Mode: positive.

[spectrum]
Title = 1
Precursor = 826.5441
117.0918 ... 0.04 "C6H13O2+"
125.0966 ... 0.04 "C8H13O+"
151.1112 ... 0.04
166.1041 ... 0.04
200.1707 ... 0.03
227.2015 ... 1.00 "C14H27O2+"
228.2053 ... 0.20
229.2051 ... 0.04
309.2785 ... 0.52 "C20H37O2+"
310.2837 ... 0.20
325.2744 ... 0.07 "C20H37O3+"
329.1570 ... 0.04
393.2079 ... 0.09 "C25H29O4+"
481.2596 ... 0.04
519.4062 ... 0.03
629.4719 ... 0.03
636.4913 ... 0.04
826.5386 ... 0.04 "C41H81NO13P+ precursor"
Call: A weak lead: PI 32:1, C41H77O13P, [M+NH4]+. This scan alone may not settle the call. Eluted at 8.8 min.

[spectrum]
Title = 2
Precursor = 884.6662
171.1384 ... 0.76 "C10H19O2+"
172.1426 ... 0.10
199.1697 ... 0.15 "C12H23O2+"
200.1712 ... 0.02
215.1647 ... 0.03
227.2010 ... 0.57 "C14H27O2+"
228.2042 ... 0.06
255.2323 ... 0.19 "C16H31O2+"
256.2364 ... 0.04
283.2639 ... 1.00 "C18H35O2+"
284.2668 ... 0.17
285.2689 ... 0.02
303.2135 ... 0.02
309.2777 ... 0.07 "C20H37O2+"
327.2900 ... 0.03
884.6676 ... 0.19 "C46H94NO14+ precursor"
Call: [M+NH4]+ of C46H90O14; probably CCCCCCCCCCCC(=O)OCCOCCOCCOCCOCCOCCOCCOCCOCCOCCOCCOC(=O)CCCCCCCCCCC or a near isomer. This scan alone may not settle the call. Eluted at 8.8 min.
Ranked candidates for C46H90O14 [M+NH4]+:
  CCCCCCCCCCCC(=O)OCCOCCOCCOCCOCCOCCOCCOCCOCCOCCOCCOC(=O)CCCCCCCCCCC, p=0.74
  other, p=0.26

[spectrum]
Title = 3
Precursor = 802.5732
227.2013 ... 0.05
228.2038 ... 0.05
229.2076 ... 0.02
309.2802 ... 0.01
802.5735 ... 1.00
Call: Best ion formula, uncertain: C42H82NaO12+. The selected precursor is its M+1 isotope peak. Eluted at 8.8 min.

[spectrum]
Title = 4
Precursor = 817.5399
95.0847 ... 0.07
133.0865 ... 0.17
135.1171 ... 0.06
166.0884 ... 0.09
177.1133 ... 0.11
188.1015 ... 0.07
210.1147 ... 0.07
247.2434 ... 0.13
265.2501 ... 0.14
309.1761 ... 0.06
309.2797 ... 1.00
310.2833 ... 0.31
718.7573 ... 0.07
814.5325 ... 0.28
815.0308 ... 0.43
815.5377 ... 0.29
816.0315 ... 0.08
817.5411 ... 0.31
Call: Best ion formula, uncertain: C42H82KO12+. Another ion of the same compound would help confirm this. Eluted at 8.8 min.

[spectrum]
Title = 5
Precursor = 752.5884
171.1380 ... 0.04 "C10H19O2+"
199.1698 ... 0.13 "C12H23O2+"
227.2015 ... 1.00 "C14H27O2+"
228.2046 ... 0.14
255.2326 ... 0.14 "C16H31O2+"
256.2360 ... 0.02
283.2632 ... 0.06 "C18H35O2+"
309.2791 ... 0.07 "C20H37O2+"
752.5872 ... 0.04 "C40H82NO11+ precursor"
Call: Tentatively CCCCCCCCCCCC(=O)OCCOCCOCCOCCOCCOCCOCCOCCOC(=O)CCCCCCCCCCC or a related isomer (C40H78O11, [M+NH4]+). Likely class: Glycerolipids. Eluted at 8.9 min.
Ranked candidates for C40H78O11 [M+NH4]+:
  CCCCCCCCCCCC(=O)OCCOCCOCCOCCOCCOCCOCCOCCOC(=O)CCCCCCCCCCC, p=0.52
  CCCCCCCCCCCCCC(=O)OCCOCCOCCOCCOCCOCCOCCOCCOC(=O)CCCCCCCCC (in silico), p=0.06
  other, p=0.42

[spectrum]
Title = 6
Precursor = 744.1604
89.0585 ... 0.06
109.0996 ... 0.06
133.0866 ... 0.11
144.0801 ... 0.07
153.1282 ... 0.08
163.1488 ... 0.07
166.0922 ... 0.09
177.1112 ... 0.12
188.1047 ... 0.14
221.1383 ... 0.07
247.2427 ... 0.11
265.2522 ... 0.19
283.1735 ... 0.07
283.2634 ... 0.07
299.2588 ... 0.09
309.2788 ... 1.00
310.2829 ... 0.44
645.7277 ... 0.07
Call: Fragments with one fitting formula: 163.1488 C12H19+, 153.1282 C10H17O+, 144.0801 C10H10N+, 133.0866 C6H13O3+. Eluted at 8.9 min.

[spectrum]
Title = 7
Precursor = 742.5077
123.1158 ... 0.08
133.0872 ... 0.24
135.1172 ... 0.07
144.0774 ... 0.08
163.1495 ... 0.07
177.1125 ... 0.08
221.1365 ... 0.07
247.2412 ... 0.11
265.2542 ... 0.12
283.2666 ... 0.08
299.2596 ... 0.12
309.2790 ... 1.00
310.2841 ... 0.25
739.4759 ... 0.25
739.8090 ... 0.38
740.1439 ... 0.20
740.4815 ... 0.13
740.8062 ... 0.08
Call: Fragments with one fitting formula: 135.1172 C10H15+. Eluted at 8.9 min.

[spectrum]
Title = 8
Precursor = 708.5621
171.1384 ... 0.20 "C10H19O2+"
172.1412 ... 0.03
199.1698 ... 0.18 "C12H23O2+"
200.1744 ... 0.03
227.2011 ... 1.00 "C14H27O2+"
228.2043 ... 0.15
255.2325 ... 0.21 "C16H31O2+"
256.2361 ... 0.03
283.2635 ... 0.29 "C18H35O2+"
284.2682 ... 0.06
309.2793 ... 0.25 "C20H37O2+"
310.2826 ... 0.06
708.5579 ... 0.04 "C38H78NO10+ precursor"
Call: Best ion formula, uncertain: C38H78NO10+. Eluted at 8.9 min.
Ranked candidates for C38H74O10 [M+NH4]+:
  CCCCCCCCCCCC(=O)OCCOCCOCCOCCOCCOCCOCCOC(=O)CCCCCCCCCCC, p=0.06
  CCCCCCCCCCCCCCCC(=O)OCCOCCOCCOCCOCCOCCOCCOC(=O)CCCCCCC, p=0.06
  other, p=0.88

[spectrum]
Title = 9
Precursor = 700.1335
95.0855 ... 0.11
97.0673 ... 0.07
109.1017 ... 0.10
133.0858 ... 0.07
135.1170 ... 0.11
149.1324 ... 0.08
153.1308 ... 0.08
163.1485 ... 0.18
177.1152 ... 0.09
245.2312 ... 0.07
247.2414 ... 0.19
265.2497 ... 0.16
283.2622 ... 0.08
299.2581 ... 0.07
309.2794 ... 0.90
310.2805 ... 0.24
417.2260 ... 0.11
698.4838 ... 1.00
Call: Fragments with one fitting formula: 163.1485 C12H19+, 149.1324 C11H17+, 135.1170 C10H15+, 109.1017 C8H13+, 95.0855 C7H11+. Eluted at 8.9 min.

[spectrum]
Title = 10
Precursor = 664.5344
109.1012 ... 0.13 "C8H13+"
121.1018 ... 0.07 "C9H13+"
135.1158 ... 0.08
171.1379 ... 0.67 "C10H19O2+"
172.1402 ... 0.17
221.1401 ... 0.08
227.2010 ... 0.25 "C14H27O2+"
283.2640 ... 1.00 "C18H35O2+"
284.2656 ... 0.16
285.2704 ... 0.09
309.2794 ... 0.75 "C20H37O2+"
310.2776 ... 0.12
393.2122 ... 0.08
591.4047 ... 0.06
661.4587 ... 0.18
662.4689 ... 0.15
662.7804 ... 0.08
662.9484 ... 0.08
Call: Tentatively CCCCCCCCCCCCCCCC(=O)OCCOCCOCCOCCOCCOCCOC(=O)CCCCCCC or a related isomer (C36H70O9, [M+NH4]+). This scan alone may not settle the call. Eluted at 9.0 min.
Ranked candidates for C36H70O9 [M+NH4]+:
  CCCCCCCCCCCCCCCC(=O)OCCOCCOCCOCCOCCOCCOC(=O)CCCCCCC, p=0.24
  CCCCCCCCCCCC(=O)OCCOCCOCCOCCOCCOCCOC(=O)CCCCCCCCCCC, p=0.23
  CCCCCCCCCCCCCC(=O)OCCOCCOCCOCCOCCOCCOC(=O)CCCCCCCCC (in silico), p=0.04
  other, p=0.49

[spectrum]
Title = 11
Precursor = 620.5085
199.1699 ... 0.08 "C12H23O2+"
227.2004 ... 1.00 "C14H27O2+"
228.2040 ... 0.18
255.2319 ... 0.10 "C16H31O2+"
283.2629 ... 0.02
540.0049 ... 0.03
617.4374 ... 0.03
618.4363 ... 0.02
Call: Tentatively CCCCCCCCCCCC(=O)OCCOCCOCCOCCOCCOC(=O)CCCCCCCCCCC or a related isomer (C34H66O8, [M+NH4]+). Likely class: Fatty Acyls. Eluted at 9.0 min.
Ranked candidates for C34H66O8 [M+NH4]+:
  CCCCCCCCCCCC(=O)OCCOCCOCCOCCOCCOC(=O)CCCCCCCCCCC, p=0.57
  other, p=0.43

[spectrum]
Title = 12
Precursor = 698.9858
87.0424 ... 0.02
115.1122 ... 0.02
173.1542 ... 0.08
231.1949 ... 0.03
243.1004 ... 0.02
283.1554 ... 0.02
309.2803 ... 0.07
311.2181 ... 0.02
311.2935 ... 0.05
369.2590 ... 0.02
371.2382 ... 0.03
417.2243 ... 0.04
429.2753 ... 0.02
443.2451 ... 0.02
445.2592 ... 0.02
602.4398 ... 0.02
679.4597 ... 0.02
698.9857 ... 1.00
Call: Fragments with one fitting formula: 173.1542 C10H21O2+, 115.1122 C7H15O+. Eluted at 9.0 min.

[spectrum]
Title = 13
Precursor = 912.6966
133.0863 ... 0.02
171.1379 ... 0.08 "C10H19O2+"
199.1694 ... 0.60 "C12H23O2+"
200.1728 ... 0.08
227.2009 ... 1.00 "C14H27O2+"
228.2051 ... 0.15
243.1984 ... 0.03
255.2319 ... 0.92 "C16H31O2+"
256.2344 ... 0.19
271.2278 ... 0.03
283.2635 ... 0.55 "C18H35O2+"
284.2669 ... 0.11
309.2800 ... 0.03
311.2936 ... 0.10 "C20H39O2+"
312.2971 ... 0.04
912.6945 ... 0.19 "C48H98NO14+ precursor"
Call: Best ion formula, uncertain: C48H98NO14+. Eluted at 9.1 min.
Ranked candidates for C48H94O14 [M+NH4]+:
  CCCCCCCCCCCCCCCC(=O)OCCOCCOCCOCCOCCOCCOCCOCCOCCOCCOCCOC(=O)CCCCCCCCC, p=0.15
  CCCCCCCCCCCCCC(=O)OCCOCCOCCOCCOCCOCCOCCOCCOCCOCCOCCOC(=O)CCCCCCCCCCC (in silico), p=0.09
  other, p=0.76

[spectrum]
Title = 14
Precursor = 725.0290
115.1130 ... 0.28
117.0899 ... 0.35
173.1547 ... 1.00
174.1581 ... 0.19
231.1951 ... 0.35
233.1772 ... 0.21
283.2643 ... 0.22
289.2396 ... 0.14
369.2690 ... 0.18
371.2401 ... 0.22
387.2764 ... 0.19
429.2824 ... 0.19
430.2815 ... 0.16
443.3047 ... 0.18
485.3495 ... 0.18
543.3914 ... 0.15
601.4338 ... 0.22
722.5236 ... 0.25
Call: Fragments with one fitting formula: 173.1547 C10H21O2+. Eluted at 9.2 min.

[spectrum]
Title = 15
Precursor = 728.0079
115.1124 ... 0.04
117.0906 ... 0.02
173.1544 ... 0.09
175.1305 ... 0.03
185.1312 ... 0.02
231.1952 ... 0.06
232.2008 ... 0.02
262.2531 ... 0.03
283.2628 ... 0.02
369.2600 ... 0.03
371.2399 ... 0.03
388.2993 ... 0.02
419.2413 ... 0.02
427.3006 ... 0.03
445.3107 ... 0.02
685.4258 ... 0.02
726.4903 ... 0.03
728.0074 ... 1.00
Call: Fragments with one fitting formula: 173.1544 C10H21O2+, 115.1124 C7H15O+. Eluted at 9.2 min.

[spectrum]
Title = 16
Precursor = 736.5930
227.2013 ... 1.00 "C14H27O2+"
228.2044 ... 0.14
255.2326 ... 0.97 "C16H31O2+"
256.2357 ... 0.17
283.2634 ... 0.03
309.2792 ... 0.07 "C20H37O2+"
311.2948 ... 0.09 "C20H39O2+"
736.5907 ... 0.06 "C40H82NO10+ precursor"
Call: C40H82NO10+; most likely C40H78O10 as [M+NH4]+. No structure assigned. Likely class: Glycerolipids. This scan alone may not settle the call. Eluted at 9.3 min.
Ranked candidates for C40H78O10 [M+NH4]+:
  CCCCCCCCCCCCCC(=O)OCCOCCOCCOCCOCCOCCOCCOC(=O)CCCCCCCCCCC (in silico), p=0.15
  other, p=0.85

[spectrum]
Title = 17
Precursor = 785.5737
87.0445 ... 0.01 "C4H7O2+"
133.0863 ... 0.01
171.1390 ... 0.03 "C10H19O2+"
172.1415 ... 0.01
199.1676 ... 0.02
200.1746 ... 0.01
255.2311 ... 0.02 "C16H31O2+"
284.2711 ... 0.02
309.2779 ... 0.03
311.2941 ... 0.09 "C20H39O2+"
312.2964 ... 0.05
313.2988 ... 0.02
501.2833 ... 0.01
502.2855 ... 0.01
781.6177 ... 0.02
782.6176 ... 0.01
783.5323 ... 0.01
785.5728 ... 1.00 "C42H82NaO11+ precursor"
Call: C42H82NaO11+; most likely C42H82O11 as [M+Na]+. No structure assigned. Likely class: Glycerolipids. Another ion of the same compound would help confirm this. Eluted at 9.3 min.

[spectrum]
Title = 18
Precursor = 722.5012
89.0586 ... 0.03
95.0844 ... 0.03
109.1014 ... 0.05 "C8H13+"
133.0856 ... 0.07 "C6H13O3+"
177.1132 ... 0.04 "C8H17O4+"
227.2029 ... 0.06
255.2298 ... 0.10
265.2536 ... 0.04 "C18H33O+"
309.2788 ... 0.84 "C20H37O2+"
310.2813 ... 0.20
311.2946 ... 1.00 "C20H39O2+"
312.2983 ... 0.20
325.2752 ... 0.14 "C20H37O3+"
349.1812 ... 0.03
377.2177 ... 0.04 "C18H33O8+"
421.2405 ... 0.06 "C18H38NaO9+"
719.4992 ... 0.07
719.5387 ... 0.03
Call: Best ion formula, uncertain: C35H73NNaO12+. Another ion of the same compound would help confirm this. Eluted at 9.3 min.

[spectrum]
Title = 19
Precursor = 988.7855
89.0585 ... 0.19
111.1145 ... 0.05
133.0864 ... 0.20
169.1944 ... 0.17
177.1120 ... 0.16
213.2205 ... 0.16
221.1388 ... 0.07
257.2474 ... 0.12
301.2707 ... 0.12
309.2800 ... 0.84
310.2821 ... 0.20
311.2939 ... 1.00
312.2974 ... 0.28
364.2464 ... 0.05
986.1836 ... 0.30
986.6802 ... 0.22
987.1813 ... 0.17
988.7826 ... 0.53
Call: Fragments with one fitting formula: 169.1944 C12H25+, 133.0864 C6H13O3+. Possible markers: 133.0864 (polyethylene glycol unit). Eluted at 9.3 min.

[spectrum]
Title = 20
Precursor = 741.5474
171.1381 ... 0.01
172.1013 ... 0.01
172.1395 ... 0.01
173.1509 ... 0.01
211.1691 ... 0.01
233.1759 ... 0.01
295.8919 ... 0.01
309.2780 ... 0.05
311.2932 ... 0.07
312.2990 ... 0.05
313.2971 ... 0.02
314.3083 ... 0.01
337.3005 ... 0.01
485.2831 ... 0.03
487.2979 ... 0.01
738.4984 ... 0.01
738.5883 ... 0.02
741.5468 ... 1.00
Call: Best ion formula, uncertain: C40H78NaO10+. Another ion of the same compound would help confirm this. Eluted at 9.3 min.

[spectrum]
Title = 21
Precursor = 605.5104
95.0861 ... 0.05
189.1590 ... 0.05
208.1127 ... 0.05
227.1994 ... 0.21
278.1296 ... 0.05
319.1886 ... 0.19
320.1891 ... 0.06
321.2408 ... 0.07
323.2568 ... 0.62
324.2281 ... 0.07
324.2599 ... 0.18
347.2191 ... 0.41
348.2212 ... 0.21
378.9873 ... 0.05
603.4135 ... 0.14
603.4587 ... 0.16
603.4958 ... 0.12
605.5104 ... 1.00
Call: Best ion formula, uncertain: C36H70NaO5+. Another ion of the same compound would help confirm this. Eluted at 9.3 min.

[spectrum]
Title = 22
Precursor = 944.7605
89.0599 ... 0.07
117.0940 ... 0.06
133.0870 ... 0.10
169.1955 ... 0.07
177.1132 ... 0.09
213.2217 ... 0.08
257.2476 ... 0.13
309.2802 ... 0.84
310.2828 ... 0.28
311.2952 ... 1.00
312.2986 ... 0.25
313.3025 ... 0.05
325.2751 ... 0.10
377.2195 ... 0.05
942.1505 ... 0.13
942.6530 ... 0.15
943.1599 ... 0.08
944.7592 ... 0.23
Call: Fragments with one fitting formula: 169.1955 C12H25+, 133.0870 C6H13O3+, 89.0599 C4H9O2+. Eluted at 9.3 min.

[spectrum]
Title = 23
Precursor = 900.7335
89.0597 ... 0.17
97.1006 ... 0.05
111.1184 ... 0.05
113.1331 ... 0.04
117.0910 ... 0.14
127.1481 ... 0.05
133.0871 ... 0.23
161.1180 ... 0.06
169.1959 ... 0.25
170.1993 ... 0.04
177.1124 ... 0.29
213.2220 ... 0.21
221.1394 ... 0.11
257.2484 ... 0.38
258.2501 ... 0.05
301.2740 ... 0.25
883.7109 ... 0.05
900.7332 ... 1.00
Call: Neutral losses: NH3 to 883.7109. Fragments with one fitting formula: 169.1959 C12H25+, 161.1180 C8H17O3+, 127.1481 C9H19+, 113.1331 C8H17+, 97.1006 C7H13+, 89.0597 C4H9O2+. Possible markers: 89.0597 (polyethylene glycol unit). Eluted at 9.4 min.

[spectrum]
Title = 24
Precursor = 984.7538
117.0915 ... 0.02
199.1695 ... 0.14 "C12H23O2+"
200.1741 ... 0.02
227.2012 ... 0.97 "C14H27O2+"
228.2042 ... 0.15
255.2325 ... 0.38 "C16H31O2+"
256.2350 ... 0.08
271.2273 ... 0.02
283.2636 ... 1.00 "C18H35O2+"
284.2669 ... 0.19
311.2945 ... 0.14 "C20H39O2+"
312.2979 ... 0.03
327.2909 ... 0.02
984.7538 ... 0.20 "C52H106NO15+ precursor"
Call: Tentatively CCCCCCCCCCCCCCCC(=O)OCCOCCOCCOCCOCCOCCOCCOCCOCCOCCOCCOCCOC(=O)CCCCCCCCCCC or a related isomer (C52H102O15, [M+NH4]+). Likely class: Glycerolipids. Eluted at 9.5 min.
Ranked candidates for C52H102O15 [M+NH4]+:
  CCCCCCCCCCCCCCCC(=O)OCCOCCOCCOCCOCCOCCOCCOCCOCCOCCOCCOCCOC(=O)CCCCCCCCCCC, p=0.67
  other, p=0.33

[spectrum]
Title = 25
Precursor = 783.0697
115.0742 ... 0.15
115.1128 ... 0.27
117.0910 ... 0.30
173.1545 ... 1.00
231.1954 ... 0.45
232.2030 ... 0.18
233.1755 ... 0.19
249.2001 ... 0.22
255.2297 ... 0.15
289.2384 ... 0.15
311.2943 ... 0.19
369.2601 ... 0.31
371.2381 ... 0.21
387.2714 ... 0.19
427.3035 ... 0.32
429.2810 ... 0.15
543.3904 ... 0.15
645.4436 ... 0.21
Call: Fragments with one fitting formula: 173.1545 C10H21O2+, 115.1128 C7H15O+. Eluted at 9.5 min.

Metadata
Source: Homo sapiens
Mass spectrometer: maXis
Study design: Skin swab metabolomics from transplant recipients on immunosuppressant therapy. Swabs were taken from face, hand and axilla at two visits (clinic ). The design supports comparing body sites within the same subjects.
Extract: methanol 100%
Treatment: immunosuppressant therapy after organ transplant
Time: clinic visit
Method: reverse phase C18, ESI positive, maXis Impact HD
Side: Right
Clinical group: transplant recipients, chronic illness
Material: face skin swab
Title: ImmunosuppressantStudy Skin mzXML PUBLIC
